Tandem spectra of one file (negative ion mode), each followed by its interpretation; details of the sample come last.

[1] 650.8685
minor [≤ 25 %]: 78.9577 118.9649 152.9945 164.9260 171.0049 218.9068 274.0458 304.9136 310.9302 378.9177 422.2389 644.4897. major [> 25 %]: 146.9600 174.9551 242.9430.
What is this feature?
Reads as inorganic or metal-containing ion. (p = 0.80). Eluted at 687 s. Energy setting: 40.

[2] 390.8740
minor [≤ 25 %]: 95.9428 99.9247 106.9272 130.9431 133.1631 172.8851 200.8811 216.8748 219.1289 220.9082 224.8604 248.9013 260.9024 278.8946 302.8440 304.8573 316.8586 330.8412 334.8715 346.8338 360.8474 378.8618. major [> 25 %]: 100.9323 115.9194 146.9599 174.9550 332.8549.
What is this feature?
Reads as inorganic or metal-containing ion. (p = 0.80) The spectrum may be mixed. Eluted at 688 s. Energy setting: 40.

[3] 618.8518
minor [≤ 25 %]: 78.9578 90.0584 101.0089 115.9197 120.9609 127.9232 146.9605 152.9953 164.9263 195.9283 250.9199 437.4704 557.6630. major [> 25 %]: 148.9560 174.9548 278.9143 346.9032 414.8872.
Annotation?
Reads as inorganic or metal-containing ion. (p = 0.80). Eluted at 688 s. Energy setting: 40.

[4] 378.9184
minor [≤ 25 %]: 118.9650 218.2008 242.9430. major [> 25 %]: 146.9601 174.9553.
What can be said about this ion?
Reads as inorganic or metal-containing ion. (p = 0.80). Eluted at 690 s. Energy setting: 40.

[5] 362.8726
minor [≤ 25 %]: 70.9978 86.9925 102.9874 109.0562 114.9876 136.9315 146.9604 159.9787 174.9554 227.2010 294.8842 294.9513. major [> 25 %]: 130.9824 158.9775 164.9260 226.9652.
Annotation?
Reads as inorganic or metal-containing ion. (p = 0.80) The spectrum may be mixed. Eluted at 688 s. Energy setting: 40.

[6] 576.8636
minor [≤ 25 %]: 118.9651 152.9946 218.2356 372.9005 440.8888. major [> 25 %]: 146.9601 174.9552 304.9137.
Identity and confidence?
Reads as inorganic or metal-containing ion. (p = 0.80). Eluted at 690 s. Energy setting: 40.

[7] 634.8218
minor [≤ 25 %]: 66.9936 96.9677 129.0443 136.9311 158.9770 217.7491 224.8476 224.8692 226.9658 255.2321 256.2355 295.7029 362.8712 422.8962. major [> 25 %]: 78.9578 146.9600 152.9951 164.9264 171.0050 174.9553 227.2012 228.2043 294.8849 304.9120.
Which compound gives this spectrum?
Reads as inorganic or metal-containing ion. (p = 0.80) The spectrum may be mixed. Eluted at 688 s. Energy setting: 40.

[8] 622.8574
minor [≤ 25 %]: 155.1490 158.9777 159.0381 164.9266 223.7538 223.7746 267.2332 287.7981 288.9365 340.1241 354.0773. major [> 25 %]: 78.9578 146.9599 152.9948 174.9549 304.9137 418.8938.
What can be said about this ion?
Reads as inorganic or metal-containing ion. (p = 0.80). Eluted at 688 s. Energy setting: 40.

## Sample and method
Sample origin: Edwardsiella tarda
Acquired on: Agilent 6470A
Strain: ATCC 15947
Material: Bacterial cells
Treatment: exogenous L-arginine
Time: 5 h
Medium: M9 minimal medium
Sample: sample source: Wild-type
Project: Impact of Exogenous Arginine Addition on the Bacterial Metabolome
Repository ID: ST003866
